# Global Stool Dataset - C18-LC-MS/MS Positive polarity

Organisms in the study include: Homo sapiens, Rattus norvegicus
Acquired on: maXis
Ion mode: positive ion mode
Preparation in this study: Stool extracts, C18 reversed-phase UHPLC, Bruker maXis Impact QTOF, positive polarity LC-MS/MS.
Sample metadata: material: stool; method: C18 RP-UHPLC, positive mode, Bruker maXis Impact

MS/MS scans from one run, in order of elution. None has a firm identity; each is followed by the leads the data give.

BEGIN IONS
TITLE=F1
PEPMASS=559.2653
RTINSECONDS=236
146.0955 5 C10H12N+
151.0753 39 C9H11O2+
152.0770 7
165.0915 6 C10H13O2+
192.1011 7 C11H14NO2+
233.1655 5 C14H21N2O+
234.1485 54 C14H20NO2+
235.1522 9
245.1618 7
255.0631 7 C15H11O4+
327.2118 5 C13H31N2O7+
383.0622 5
383.2339 100 C23H31N2O3+
384.2353 30
385.2445 5
410.1816 22 C20H28NO8+
411.1833 4
559.2637 54 precursor
END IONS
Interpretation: Likely formula C29H38N2O9 ([M+H]+, ion C29H39N2O9+).
Structure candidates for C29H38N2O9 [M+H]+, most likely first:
13% CCC(=O)N(c1ccccc1)C1CCN(CCc2ccc(OC)cc2OC2OC(C(=O)O)C(O)C(O)C2O)CC1 (in silico)
3% CCC(=O)N(c1ccccc1)C1CCN(CCc2ccc(OC3OC(C(=O)O)C(O)C(O)C3O)c(OC)c2)CC1 (in silico)
84% not listed

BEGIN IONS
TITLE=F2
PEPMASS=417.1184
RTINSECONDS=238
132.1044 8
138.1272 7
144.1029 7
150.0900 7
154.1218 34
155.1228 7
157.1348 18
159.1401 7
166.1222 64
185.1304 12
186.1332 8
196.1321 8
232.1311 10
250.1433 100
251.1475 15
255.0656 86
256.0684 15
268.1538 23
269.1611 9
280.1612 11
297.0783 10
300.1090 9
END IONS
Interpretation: Losses from the precursor: C6H10O5 to 255.0656. By mass alone: 138.1272 C9H16N+.

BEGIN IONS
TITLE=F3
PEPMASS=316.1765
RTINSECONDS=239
97.0281 5 C5H5O2+
137.0960 4 C9H13O+
138.1278 9 C9H16N+
154.1228 26 C9H16NO+
159.0907 5
166.1232 100 C10H16NO+
167.1258 9
178.1226 5 C11H16NO+
250.1438 13 C14H20NO3+ loss of CH6O3
262.1445 82 C15H20NO3+ loss of 3 H2O
263.1469 12
280.1549 24 C15H22NO4+ loss of 2 H2O
281.1572 4
298.1646 6 C15H24NO5+ loss of H2O
END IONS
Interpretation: Likely formula C15H25NO6 ([M+H]+, ion C15H26NO6+).
Structure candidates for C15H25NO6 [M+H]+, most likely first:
15% O=C(CN1CC2(CCCCC2)CC1=O)C(O)C(O)C(O)CO (in silico)
85% not listed

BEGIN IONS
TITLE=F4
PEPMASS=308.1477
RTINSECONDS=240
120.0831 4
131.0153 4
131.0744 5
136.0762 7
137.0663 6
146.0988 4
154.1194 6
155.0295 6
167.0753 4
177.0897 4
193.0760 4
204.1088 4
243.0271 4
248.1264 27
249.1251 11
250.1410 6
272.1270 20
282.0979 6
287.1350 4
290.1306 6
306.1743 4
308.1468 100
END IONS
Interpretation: Losses from the precursor: 2 H2O to 272.1270, C2H4O2 to 248.1264. By mass alone: 136.0762 C8H10NO+. Commonly read as 136.0762 (tyrosine immonium), though other structures fit.

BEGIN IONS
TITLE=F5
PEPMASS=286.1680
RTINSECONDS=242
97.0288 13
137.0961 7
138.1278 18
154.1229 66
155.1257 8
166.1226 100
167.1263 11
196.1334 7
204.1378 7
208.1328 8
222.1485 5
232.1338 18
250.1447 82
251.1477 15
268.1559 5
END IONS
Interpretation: By mass alone: 166.1226 C10H16NO+, 154.1229 C9H16NO+, 138.1278 C9H16N+, 137.0961 C9H13O+.

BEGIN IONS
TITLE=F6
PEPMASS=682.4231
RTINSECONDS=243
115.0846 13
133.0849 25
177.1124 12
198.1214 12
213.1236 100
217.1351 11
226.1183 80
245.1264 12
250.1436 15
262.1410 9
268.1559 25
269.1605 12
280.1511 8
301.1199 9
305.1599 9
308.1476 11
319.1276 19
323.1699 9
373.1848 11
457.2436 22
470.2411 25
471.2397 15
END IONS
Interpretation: Best ion formula, uncertain: C29H64NO16+. A better scan would help confirm this.

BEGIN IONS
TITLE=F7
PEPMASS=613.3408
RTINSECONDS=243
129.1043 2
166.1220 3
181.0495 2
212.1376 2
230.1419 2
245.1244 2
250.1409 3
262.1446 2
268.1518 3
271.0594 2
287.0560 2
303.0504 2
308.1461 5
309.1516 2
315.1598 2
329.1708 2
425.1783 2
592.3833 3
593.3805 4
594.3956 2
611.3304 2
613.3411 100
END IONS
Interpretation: Best ion formula, uncertain: C26H54NaO14+. Another ion of the same compound would help confirm this.

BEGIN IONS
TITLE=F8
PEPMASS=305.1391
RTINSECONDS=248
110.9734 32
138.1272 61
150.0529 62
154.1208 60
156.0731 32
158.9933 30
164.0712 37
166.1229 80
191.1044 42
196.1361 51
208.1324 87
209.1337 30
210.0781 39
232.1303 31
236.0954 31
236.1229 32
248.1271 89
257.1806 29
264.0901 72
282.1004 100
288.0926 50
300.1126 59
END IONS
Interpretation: By mass alone: 166.1229 C10H16NO+, 138.1272 C9H16N+.

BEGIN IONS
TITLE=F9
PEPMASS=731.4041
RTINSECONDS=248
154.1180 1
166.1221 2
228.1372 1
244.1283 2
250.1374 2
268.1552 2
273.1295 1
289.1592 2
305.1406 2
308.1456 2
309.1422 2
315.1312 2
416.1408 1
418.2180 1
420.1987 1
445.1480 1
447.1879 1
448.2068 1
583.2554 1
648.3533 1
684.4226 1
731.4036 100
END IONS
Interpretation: Best ion formula, uncertain: C31H64NaO17+. Another ion of the same compound would help confirm this.

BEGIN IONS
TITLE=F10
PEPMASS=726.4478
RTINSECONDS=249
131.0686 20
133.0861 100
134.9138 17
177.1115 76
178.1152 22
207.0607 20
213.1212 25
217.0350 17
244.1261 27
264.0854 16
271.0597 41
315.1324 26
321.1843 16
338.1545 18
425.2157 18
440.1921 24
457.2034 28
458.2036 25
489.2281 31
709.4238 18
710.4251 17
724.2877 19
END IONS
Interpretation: Best ion formula, uncertain: C31H68NO17+. A better scan would help confirm this.

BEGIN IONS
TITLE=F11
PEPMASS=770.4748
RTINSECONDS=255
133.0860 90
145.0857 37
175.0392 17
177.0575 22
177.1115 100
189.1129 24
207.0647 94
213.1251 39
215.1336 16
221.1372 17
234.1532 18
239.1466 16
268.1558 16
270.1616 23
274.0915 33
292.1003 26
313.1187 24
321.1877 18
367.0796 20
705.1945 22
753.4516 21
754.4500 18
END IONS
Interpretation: By mass alone: 145.0857 C7H13O3+, 133.0860 C6H13O3+. Commonly read as 133.0860 (polyethylene glycol unit), though other structures fit.

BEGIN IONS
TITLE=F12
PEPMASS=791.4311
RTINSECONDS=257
157.0970 14 C7H13N2O2+
166.0850 11 C9H12NO2+
173.1282 22 C8H17N2O2+
185.0912 22 C8H13N2O3+
187.1075 11 C8H15N2O3+
201.1234 47 C9H17N2O3+
256.1280 11 C11H18N3O4+
265.1530 16 C14H21N2O3+
266.1491 25 C13H20N3O3+
272.1580 58 C10H20N6O3+•
284.1612 37
343.1999 43
367.1990 11
408.2265 11 C24H30N3O3+
422.2358 11
449.2403 100
450.2421 35
451.2460 14
509.2659 19
520.2806 12
626.3469 18 C28H48N7O9+
791.4225 48 precursor
END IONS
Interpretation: Tentatively CC(NC(=O)C(NC(=O)C(N)C(C)O)C(C)C)C(=O)NC(C)C(=O)N1CCCC1C(=O)NC(CO)C(=O)NC(C(=O)NC(Cc1ccccc1)C(=O)O)C(C)C or a related isomer (C37H58N8O11, [M+H]+). Class: Polypeptides.
Structure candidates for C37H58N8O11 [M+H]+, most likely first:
39% CC(NC(=O)C(NC(=O)C(N)C(C)O)C(C)C)C(=O)NC(C)C(=O)N1CCCC1C(=O)NC(CO)C(=O)NC(C(=O)NC(Cc1ccccc1)C(=O)O)C(C)C
61% not listed

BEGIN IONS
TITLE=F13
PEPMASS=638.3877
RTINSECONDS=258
147.0453 9
175.0383 32 C10H7O3+
181.0490 11 C9H9O4+
183.1491 26 C10H19N2O+
186.1240 27 C8H16N3O2+
207.0650 81
208.0697 11
211.1451 15
212.1448 6
214.1186 19 C9H16N3O3+
215.1398 100
216.1274 10
229.1552 23 C11H21N2O3+
234.1355 9
264.1210 7
297.1596 11 C18H21N2O2+
311.1703 11
325.1536 7 C19H21N2O3+
327.1688 6 C19H23N2O3+
345.1818 11
355.1640 6
425.2745 25 C21H37N4O5+
END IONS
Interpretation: Best ion formula, uncertain: C30H52N7O8+.

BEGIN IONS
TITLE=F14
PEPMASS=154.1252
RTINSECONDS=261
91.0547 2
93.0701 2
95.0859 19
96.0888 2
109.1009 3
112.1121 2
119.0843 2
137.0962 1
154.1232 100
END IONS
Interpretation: No annotation.

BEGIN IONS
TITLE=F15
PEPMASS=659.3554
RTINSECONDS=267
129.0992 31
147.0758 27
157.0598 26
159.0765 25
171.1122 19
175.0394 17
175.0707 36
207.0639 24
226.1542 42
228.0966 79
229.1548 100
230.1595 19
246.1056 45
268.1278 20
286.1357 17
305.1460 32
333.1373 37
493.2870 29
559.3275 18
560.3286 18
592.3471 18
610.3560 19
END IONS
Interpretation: By mass alone: 157.0598 C6H9N2O3+, 147.0758 C5H11N2O3+.

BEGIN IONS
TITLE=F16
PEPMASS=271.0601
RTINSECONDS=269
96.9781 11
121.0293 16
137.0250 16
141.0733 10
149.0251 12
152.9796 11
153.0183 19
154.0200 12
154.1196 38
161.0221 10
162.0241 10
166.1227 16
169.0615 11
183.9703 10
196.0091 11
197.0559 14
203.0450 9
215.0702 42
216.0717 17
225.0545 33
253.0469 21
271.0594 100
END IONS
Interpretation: Composition C15H11O5+; not identified further.

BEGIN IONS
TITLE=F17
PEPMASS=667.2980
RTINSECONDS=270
140.0694 11 C7H10NO2+
166.0871 12
174.0540 11 C10H8NO2+
204.0645 16 C11H10NO3+
285.1260 14 C21H17O+
311.1399 12 C18H19N2O3+
313.1214 14 C22H17O2+
337.1181 100 C19H17N2O4+
338.1253 53 C19H18N2O4+•
339.1333 21 C19H19N2O4+
369.1460 31
371.1579 13 C20H23N2O5+
452.2194 19
453.2234 11 C22H33N2O8+
475.1762 20
478.1965 30 C26H28N3O6+
479.1970 18
510.2234 31
615.2416 24 C33H35N4O8+ loss of CH8O2
616.2463 11
635.2727 11 C33H39N4O9+ loss of CH4O
636.2695 14
END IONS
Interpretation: Best ion formula, uncertain: C34H43N4O10+.

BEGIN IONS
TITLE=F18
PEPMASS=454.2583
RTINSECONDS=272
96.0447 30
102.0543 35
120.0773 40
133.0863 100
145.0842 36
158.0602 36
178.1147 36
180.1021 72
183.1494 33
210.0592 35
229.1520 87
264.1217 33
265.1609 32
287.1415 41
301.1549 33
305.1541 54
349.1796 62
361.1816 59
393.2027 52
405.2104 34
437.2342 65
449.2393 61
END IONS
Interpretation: Best ion formula, uncertain: C24H37FNO6+.

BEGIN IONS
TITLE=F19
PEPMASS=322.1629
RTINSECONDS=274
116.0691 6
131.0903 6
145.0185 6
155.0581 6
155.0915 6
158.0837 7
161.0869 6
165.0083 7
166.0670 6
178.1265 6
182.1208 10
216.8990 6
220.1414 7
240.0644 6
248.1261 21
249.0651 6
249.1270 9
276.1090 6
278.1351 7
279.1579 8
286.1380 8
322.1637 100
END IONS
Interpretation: Losses from the precursor: HNCO to 279.1579. By mass alone: 155.0915 C6H11N4O+.

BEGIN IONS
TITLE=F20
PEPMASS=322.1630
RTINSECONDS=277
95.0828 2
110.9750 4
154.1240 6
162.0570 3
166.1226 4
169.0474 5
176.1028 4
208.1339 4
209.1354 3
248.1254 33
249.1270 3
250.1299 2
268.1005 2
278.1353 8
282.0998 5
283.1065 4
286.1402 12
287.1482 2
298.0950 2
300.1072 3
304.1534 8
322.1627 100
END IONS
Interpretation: By mass alone: 166.1226 C10H16NO+.

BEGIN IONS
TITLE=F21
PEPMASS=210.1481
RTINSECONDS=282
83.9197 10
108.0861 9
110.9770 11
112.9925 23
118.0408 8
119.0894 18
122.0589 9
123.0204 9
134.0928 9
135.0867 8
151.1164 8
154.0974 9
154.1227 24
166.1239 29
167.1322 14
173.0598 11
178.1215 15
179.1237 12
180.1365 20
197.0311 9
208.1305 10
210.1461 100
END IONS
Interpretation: Losses from the precursor: CH2O to 180.1365, CH4O to 178.1215. By mass alone: 154.1227 C9H16NO+.

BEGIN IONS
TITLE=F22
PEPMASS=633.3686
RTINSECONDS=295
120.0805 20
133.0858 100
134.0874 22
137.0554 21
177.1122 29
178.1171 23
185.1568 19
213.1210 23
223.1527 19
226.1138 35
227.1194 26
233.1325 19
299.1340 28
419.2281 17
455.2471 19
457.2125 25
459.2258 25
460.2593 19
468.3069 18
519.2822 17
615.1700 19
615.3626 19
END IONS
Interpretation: By mass alone: 133.0858 C6H13O3+, 120.0805 C8H10N+. Commonly read as 133.0858 (polyethylene glycol unit), 120.0805 (phenylalanine immonium), though other structures fit.
